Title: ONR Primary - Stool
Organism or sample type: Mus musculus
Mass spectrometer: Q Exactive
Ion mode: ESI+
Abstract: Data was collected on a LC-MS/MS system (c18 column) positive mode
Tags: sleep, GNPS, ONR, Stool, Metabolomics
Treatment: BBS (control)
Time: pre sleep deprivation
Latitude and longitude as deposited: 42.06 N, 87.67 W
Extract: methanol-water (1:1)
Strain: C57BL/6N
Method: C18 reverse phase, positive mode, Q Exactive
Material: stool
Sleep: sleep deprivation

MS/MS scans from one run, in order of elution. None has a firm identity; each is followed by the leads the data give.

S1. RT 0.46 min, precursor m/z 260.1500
DOMINANT: 84.0808 [C5H10N+] 86.0965 [C5H12N+] 214.1436 [C11H20NO3+ (CH2O2 lost)]
MAJOR: 70.0654 [C4H8N+] 116.0706 [C5H10NO2+] 129.1021 130.0862 [C6H12NO2+] 147.1127 168.0654 242.1022 242.1383 [C12H20NO4+ (H2O lost)] 260.1508 [C12H22NO5+ (precursor)]
MINOR: 56.0501 [C3H6N+] 69.0704 [C5H9+] 72.0812 [C4H10N+] 81.0339 [C5H5O+] 84.0445 [C4H6NO+] 85.0288 [C4H5O2+] 88.0398 [C3H6NO2+] 98.0968 [C6H12N+] 110.0716 112.0760 [C6H10NO+] 114.0919 [C6H12NO+] 127.0631 128.0711 [C6H10NO2+] 140.0705 [C7H10NO2+] 142.0863 [C7H12NO2+] 144.1018 [C7H14NO2+] 145.0733 148.0609 [C5H10NO4+] 156.1028 178.1233 [C11H16NO+ (CH6O4 lost)] 196.1333 [C11H18NO2+ (CH2O2 + H2O lost)] 213.1248 224.1295 232.1556
-> Best ion formula, uncertain: C12H22NO5+.

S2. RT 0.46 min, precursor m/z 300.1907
DOMINANT: 300.1920 [C14H26N3O4+ (precursor)]
MAJOR: 70.0654 [C4H8N+] 84.0809 [C5H10N+] 110.0712 [C5H8N3+] 255.1697 [C13H23N2O3+ (CH3NO lost)]
MINOR: 55.0546 [C4H7+] 72.0811 [C4H10N+] 82.0651 [C5H8N+] 83.0493 [C5H7O+] 84.0446 [C4H6NO+] 86.0964 [C5H12N+] 95.0604 [C5H7N2+] 101.0596 [C5H9O2+] 112.0755 112.0868 [C5H10N3+] 116.0706 [C5H10NO2+] 120.0805 [C8H10N+] 121.0646 [C8H9O+] 126.0914 [C7H12NO+] 128.0707 [C6H10NO2+] 129.1025 [C6H13N2O+] 130.0861 [C6H12NO2+] 136.0616 150.0913 [C9H12NO+] 152.0704 [C8H10NO2+] 154.0862 [C8H12NO2+] 156.0769 [C6H10N3O2+] 157.0970 [C7H13N2O2+] 201.1236 [C9H17N2O3+ (C5H9NO lost)] 236.1278 [C13H18NO3+ (CH8N2O lost)] 237.1602 [C13H21N2O2+ (CH5NO2 lost)] 254.1351 254.1863 [C13H24N3O2+ (CH2O2 lost)] 255.1437 282.1316
TRACE: 237.1236 [C12H17N2O3+ (C2H9NO lost)]
-> Best ion formula, uncertain: C14H26N3O4+. A better scan would help confirm this.

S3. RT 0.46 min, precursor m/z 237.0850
DOMINANT: 237.0834 [C9H14N2NaO4+ (precursor)]
MAJOR: 140.0316 [C4H7NNaO3+ (C5H7NO lost)]
MINOR: 84.0808 [C5H10N+] 123.0552 [C6H7N2O+] 137.0457
TRACE: 55.0546 [C4H7+] 58.0656 [C3H8N+] 70.0654 [C4H8N+] 72.0807 [C4H10N+] 81.0446 [C4H5N2+] 83.0490 [C5H7O+] 98.0595 [C5H8NO+] 101.0592 [C5H9O2+] 101.1065 [C5H13N2+] 116.0699 [C5H10NO2+] 130.0858 132.0802 134.0960 137.0697 138.0531 [C5H9NNaO2+ (C4H5NO2 lost)] 138.0916 [C8H12NO+ (CH2NNaO3 lost)] 146.0594 [C9H8NO+ (H6NNaO3 lost)] 150.0544 [C8H8NO2+ (CH6NNaO2 lost)] 152.0700 [C8H10NO2+ (CH4NNaO2 lost)] 165.1015 165.1382 176.0706 191.0815 192.0640 192.0875 192.1015 193.0706 219.1119 220.0588 220.0963 222.0739
-> Best ion formula, uncertain: C9H14N2NaO4+.

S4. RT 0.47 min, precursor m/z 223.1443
DOMINANT: 101.0596 [C5H9O2+] 123.0915 [C7H11N2+] 205.0971 223.1438 [C12H19N2O2+ (precursor)]
MAJOR: 55.0547 [C4H7+] 84.0808 [C5H10N+]
MINOR: 70.0654 [C4H8N+] 72.0809 [C4H10N+] 82.0651 [C5H8N+] 83.0492 [C5H7O+] 86.0965 [C5H12N+] 87.0440 [C4H7O2+] 110.0709 123.0546 [C6H7N2O+] 124.0390 [C6H6NO2+ (C6H13N lost)] 136.0616 138.0547 [C7H8NO2+ (C5H11N lost)] 162.0548 164.0700 [C9H10NO2+ (C3H9N lost)] 178.0715 178.0858 [C10H12NO2+ (C2H7N lost)] 180.1021 [C10H14NO2+ (C2H5N lost)] 201.0177 206.1178 [C12H16NO2+ (NH3 lost)]
TRACE: 59.0495 [C3H7O+] 124.0755 [C7H10NO+ (C5H9NO lost)] 128.1067 134.0961 [C9H12N+ (C3H7NO2 lost)] 152.0709 [C8H10NO2+ (C4H9N lost)] 160.0988 162.0913 [C10H12NO+ (C2H7NO lost)] 176.0710 177.1020 179.1543 [C11H19N2+ (CO2 lost)] 206.0815 219.0274
-> Best ion formula, uncertain: C12H19N2O2+.

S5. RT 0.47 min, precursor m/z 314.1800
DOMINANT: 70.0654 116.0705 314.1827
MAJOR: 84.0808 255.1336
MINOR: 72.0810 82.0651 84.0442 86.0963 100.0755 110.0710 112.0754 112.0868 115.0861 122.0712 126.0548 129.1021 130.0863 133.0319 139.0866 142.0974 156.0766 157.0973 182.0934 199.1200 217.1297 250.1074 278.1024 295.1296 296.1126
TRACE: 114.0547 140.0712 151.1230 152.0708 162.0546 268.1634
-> Ranked ion formulas (unconfirmed): C12H28NO8+ 0.10. By mass alone: 157.0973 C7H13N2O2+, 152.0708 C8H10NO2+, 142.0974 C6H12N3O+, 140.0712 C7H10NO2+, 130.0863 C6H12NO2+, 129.1021 C6H13N2O+, 126.0548 C6H8NO2+, 116.0705 C5H10NO2+, 115.0861 C5H11N2O+, 114.0547 C5H8NO2+, 112.0868 C5H10N3+, 112.0754 C6H10NO+, 110.0710 C5H8N3+, 100.0755 C5H10NO+, 86.0963 C5H12N+, 84.0808 C5H10N+, 84.0442 C4H6NO+, 82.0651 C5H8N+, 72.0810 C4H10N+, 70.0654 C4H8N+. Often a marker: 110.0710 (histidine immonium), 84.0808 (lysine or pipecolate immonium), 84.0442 (glutamate or glutamine fragment); isomers are possible.

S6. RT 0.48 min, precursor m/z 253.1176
DOMINANT: 136.0616 137.0457 253.1184 [C12H17N2O4+ (precursor)]
MAJOR: 101.0596 [C5H9O2+] 152.0704 [C8H10NO2+] 153.1020 [C8H13N2O+]
MINOR: 55.0546 [C4H7+] 70.0653 [C4H8N+] 72.0809 [C4H10N+] 83.0492 [C5H7O+] 84.0808 [C5H10N+] 87.0440 [C4H7O2+] 99.0439 [C5H7O2+] 110.0711 112.0870 117.0546 [C5H9O3+] 118.0650 [C8H8N+] 120.0805 [C8H10N+] 121.0647 [C8H9O+] 123.0437 [C7H7O2+] 130.0862 [C6H12NO2+] 137.0650 156.0765 161.0709 [C9H9N2O+ (C3H8O3 lost)] 165.0539 [C9H9O3+ (C3H8N2O lost)] 165.0998 172.0393 [C10H6NO2+ (C2H11NO2 lost)] 206.1175 207.0761 [C10H11N2O3+ (C2H6O lost)] 207.1129 [C11H15N2O2+ (CH2O2 lost)] 208.0604 [C10H10NO4+ (C2H7N lost)] 234.1113 235.1173 236.0916 [C12H14NO4+ (NH3 lost)] 236.1280
TRACE: 153.0649 [C7H9N2O2+]
-> Likely formula C12H16N2O4 ([M+H]+, ion C12H17N2O4+). A better scan would help confirm this.
Possible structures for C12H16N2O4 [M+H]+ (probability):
7% CC(N)C(=O)NC(Cc1ccc(O)cc1)C(=O)O
3% H-Beta-Ala-Tyr-OH, NCCC(=O)NC(Cc1ccc(O)cc1)C(=O)O
90% other

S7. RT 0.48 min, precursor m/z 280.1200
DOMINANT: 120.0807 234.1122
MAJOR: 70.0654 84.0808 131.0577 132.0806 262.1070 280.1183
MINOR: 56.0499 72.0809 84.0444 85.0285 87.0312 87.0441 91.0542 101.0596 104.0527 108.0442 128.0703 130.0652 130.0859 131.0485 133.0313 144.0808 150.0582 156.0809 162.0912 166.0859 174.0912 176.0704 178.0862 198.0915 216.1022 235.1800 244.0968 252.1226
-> Likely metal adduct ion.

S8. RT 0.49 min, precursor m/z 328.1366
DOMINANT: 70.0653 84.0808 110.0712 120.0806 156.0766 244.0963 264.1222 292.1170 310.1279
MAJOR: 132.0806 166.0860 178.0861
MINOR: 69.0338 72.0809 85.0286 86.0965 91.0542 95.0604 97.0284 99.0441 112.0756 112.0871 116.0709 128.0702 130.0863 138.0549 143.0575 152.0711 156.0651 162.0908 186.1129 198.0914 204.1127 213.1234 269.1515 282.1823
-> Best ion formula, uncertain: C13H23NNaO7+. This ion alone may not settle the call.
